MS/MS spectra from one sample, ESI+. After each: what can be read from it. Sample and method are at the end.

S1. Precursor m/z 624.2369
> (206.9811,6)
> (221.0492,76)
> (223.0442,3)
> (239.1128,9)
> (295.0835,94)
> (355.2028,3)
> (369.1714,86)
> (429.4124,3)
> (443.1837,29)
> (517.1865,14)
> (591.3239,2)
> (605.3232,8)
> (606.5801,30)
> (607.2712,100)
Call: Likely siloxane background ion. This scan alone may not settle the call. (p = 0.93). Elutes at 484 s.

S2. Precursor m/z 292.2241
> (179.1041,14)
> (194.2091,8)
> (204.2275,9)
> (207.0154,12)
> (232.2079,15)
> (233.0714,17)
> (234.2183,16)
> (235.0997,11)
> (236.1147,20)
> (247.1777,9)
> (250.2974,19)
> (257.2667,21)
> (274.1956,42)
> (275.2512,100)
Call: Ion formula probably C16H31NNaO2+. This ion alone may not settle the call. Much of the strong signal is not assigned to this ion. Elutes at 1206 s.

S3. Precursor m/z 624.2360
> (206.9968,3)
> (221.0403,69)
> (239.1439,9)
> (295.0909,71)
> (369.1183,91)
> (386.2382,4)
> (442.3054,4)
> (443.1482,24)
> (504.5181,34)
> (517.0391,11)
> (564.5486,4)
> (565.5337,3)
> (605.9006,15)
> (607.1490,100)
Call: Likely siloxane background ion. This scan alone may not settle the call. (p = 0.93). Elutes at 1266 s.

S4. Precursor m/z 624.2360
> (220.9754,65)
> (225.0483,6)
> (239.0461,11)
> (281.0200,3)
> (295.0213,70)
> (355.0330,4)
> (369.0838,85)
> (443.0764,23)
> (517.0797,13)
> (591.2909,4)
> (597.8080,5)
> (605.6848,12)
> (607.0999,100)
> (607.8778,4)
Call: Likely siloxane background ion. This scan alone may not settle the call. (p = 0.93). Elutes at 283 s.

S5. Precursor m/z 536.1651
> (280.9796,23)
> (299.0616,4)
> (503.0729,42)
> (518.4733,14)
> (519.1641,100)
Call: Likely siloxane background ion. This scan alone may not settle the call. (p = 0.93). Elutes at 425 s.

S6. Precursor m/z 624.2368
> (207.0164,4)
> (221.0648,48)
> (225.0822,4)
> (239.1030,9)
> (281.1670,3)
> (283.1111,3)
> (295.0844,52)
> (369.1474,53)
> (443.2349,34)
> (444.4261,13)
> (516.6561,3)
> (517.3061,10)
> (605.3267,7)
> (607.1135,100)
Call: Likely siloxane background ion. This scan alone may not settle the call. (p = 0.93). Elutes at 1076 s.

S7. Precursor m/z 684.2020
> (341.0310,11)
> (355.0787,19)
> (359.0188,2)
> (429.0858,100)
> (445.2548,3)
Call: Likely siloxane background ion. (p = 0.95). Elutes at 1220 s.

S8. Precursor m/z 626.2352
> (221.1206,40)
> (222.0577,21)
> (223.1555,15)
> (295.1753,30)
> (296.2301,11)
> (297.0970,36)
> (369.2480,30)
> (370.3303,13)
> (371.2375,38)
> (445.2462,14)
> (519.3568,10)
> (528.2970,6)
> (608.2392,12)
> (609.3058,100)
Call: Likely siloxane background ion. This scan alone may not settle the call. (p = 0.93). Elutes at 156 s.

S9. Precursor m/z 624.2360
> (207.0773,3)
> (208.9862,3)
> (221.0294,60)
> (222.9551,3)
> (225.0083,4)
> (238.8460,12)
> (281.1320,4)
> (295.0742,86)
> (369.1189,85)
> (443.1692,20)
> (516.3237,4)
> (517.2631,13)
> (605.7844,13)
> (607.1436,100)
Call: Likely siloxane background ion. This scan alone may not settle the call. (p = 0.93). Elutes at 559 s.

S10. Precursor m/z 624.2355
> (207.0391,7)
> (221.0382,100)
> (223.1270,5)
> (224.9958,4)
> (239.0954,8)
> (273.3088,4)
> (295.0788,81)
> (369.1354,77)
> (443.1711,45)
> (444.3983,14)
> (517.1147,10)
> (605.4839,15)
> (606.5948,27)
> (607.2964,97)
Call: Likely siloxane background ion. This scan alone may not settle the call. (p = 0.93). Elutes at 1144 s.

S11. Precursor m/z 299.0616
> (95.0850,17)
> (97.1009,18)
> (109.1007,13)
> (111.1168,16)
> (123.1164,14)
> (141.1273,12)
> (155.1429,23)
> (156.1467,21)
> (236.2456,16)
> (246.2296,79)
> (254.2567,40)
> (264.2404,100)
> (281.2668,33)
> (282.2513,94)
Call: Small ions: 97.1009 C7H13+, 95.0850 C7H11+. Elutes at 978 s.

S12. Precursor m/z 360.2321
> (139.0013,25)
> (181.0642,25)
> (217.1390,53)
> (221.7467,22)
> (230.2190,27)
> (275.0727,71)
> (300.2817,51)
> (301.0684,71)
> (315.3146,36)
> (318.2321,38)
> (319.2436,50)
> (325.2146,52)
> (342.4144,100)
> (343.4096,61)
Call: No annotation. Elutes at 1027 s.

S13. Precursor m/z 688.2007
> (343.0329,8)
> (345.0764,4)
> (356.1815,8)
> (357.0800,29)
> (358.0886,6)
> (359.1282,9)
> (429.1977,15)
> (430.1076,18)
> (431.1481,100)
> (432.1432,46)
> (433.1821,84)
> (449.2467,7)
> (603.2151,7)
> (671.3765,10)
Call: Ranked ion formulas (unconfirmed): C36H34NO13+, score 0.21. Elutes at 315 s.

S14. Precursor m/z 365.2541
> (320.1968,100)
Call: Ion formula probably C18H37O7+. This ion alone may not settle the call. Much of the strong signal is not assigned to this ion. Elutes at 331 s.

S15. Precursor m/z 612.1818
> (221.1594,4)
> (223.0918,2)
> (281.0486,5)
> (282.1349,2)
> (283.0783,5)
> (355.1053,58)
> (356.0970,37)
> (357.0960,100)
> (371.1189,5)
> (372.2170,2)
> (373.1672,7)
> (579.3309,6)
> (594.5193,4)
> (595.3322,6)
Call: Ranked ion formulas (unconfirmed): C29H30N3O12+, score 0.15. Elutes at 1197 s.

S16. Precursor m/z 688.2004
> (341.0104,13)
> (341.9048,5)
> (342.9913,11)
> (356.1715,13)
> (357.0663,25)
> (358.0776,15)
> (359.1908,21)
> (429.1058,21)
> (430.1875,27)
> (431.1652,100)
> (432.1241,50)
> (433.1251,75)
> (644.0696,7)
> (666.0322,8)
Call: Ranked ion formulas (unconfirmed): C34H35NNaO13+, score 0.14. Elutes at 26 s.

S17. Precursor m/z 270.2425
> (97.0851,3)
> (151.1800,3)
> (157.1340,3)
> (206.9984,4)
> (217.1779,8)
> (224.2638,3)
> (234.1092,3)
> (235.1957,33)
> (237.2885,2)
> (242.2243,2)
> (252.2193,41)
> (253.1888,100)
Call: Ion formula probably C16H32NO2+. Much of the strong signal is not assigned to this ion. Elutes at 1204 s.

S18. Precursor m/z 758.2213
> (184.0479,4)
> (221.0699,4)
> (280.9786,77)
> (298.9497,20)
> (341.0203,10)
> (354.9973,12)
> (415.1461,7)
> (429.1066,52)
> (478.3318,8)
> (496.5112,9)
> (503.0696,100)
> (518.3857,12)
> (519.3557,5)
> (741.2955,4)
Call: Likely siloxane background ion. This scan alone may not settle the call. (p = 0.93). Elutes at 1142 s.

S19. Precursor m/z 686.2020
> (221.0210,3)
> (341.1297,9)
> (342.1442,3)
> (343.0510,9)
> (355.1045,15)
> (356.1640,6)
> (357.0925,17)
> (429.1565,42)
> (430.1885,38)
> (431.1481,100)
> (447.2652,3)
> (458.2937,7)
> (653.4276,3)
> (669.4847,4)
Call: Likely siloxane background ion. This scan alone may not settle the call. (p = 0.93). Elutes at 1190 s.

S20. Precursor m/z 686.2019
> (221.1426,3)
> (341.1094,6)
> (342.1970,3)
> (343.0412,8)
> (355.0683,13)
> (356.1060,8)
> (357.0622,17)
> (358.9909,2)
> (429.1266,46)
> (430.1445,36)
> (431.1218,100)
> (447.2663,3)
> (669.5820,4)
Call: Likely siloxane background ion. This scan alone may not settle the call. (p = 0.93). Elutes at 1317 s.

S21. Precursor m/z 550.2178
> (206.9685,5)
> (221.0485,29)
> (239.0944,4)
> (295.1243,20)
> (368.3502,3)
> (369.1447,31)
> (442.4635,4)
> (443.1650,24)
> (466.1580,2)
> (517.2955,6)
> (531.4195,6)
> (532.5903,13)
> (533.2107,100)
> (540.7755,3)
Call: Likely siloxane background ion. This scan alone may not settle the call. (p = 0.93). Elutes at 97 s.

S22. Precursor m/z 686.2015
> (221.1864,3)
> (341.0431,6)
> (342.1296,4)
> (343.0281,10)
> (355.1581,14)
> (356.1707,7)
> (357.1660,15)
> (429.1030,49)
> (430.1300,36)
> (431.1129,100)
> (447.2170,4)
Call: Likely siloxane background ion. This scan alone may not settle the call. (p = 0.93). Elutes at 400 s.

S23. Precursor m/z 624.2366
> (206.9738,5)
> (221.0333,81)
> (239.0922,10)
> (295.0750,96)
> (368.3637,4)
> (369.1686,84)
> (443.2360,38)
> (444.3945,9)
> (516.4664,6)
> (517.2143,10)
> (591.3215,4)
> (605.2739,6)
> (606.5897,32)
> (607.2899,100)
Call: Likely siloxane background ion. This scan alone may not settle the call. (p = 0.93). Elutes at 1015 s.

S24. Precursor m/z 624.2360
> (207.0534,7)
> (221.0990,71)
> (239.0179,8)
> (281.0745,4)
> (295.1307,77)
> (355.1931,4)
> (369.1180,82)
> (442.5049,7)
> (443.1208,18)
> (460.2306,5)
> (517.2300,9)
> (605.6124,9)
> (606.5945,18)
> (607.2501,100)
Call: Likely siloxane background ion. This scan alone may not settle the call. (p = 0.93). Elutes at 87 s.

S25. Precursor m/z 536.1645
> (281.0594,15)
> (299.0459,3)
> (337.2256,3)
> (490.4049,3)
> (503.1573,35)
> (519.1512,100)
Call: Likely siloxane background ion. This scan alone may not settle the call. (p = 0.93). Elutes at 769 s.

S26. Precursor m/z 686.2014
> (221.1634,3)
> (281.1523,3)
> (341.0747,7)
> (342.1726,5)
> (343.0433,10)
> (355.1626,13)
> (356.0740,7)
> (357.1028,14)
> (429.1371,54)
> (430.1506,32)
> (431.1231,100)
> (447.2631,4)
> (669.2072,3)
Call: Likely siloxane background ion. This scan alone may not settle the call. (p = 0.93). Elutes at 654 s.

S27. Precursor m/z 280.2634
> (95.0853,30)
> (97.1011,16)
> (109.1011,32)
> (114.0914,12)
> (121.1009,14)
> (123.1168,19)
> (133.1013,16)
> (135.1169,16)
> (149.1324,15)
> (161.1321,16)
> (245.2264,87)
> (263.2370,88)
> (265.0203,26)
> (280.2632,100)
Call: Ion C18H34NO+, likely [M+H]+ of C18H33NO; structure open. (p = 0.87). Elutes at 1024 s.
Peak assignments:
  280.2632 precursor
  263.2370 C18H31O+ loss of NH3
  245.2264 C18H29+ loss of H2O + NH3
  149.1324 C11H17+
  135.1169 C10H15+
  133.1013 C10H13+
  123.1168 C9H15+
  121.1009 C9H13+
  114.0914 C6H12NO+
  109.1011 C8H13+
  97.1011 C7H13+
  95.0853 C7H11+

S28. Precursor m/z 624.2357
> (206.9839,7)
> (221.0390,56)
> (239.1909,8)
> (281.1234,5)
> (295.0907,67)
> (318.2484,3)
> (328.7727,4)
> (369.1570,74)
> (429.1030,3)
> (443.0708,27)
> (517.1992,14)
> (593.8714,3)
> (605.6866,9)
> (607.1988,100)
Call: Likely siloxane background ion. This scan alone may not settle the call. (p = 0.93). Elutes at 685 s.

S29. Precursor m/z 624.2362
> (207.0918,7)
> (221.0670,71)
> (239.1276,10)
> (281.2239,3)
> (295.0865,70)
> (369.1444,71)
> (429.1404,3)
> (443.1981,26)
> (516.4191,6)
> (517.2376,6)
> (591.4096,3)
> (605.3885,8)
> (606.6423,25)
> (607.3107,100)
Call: Likely siloxane background ion. This scan alone may not settle the call. (p = 0.93). Elutes at 832 s.

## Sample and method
Species: Homo sapiens
Acquired on: LTQ Orbitrap Velos
Preparation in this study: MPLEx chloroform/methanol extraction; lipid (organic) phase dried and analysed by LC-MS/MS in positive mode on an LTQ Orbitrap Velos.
Time: 3 hours
Method: lipidomics, positive mode
Treatment: MERS-CoV expressing RFP infection
Material: Calu-3 2B4 cells
Title: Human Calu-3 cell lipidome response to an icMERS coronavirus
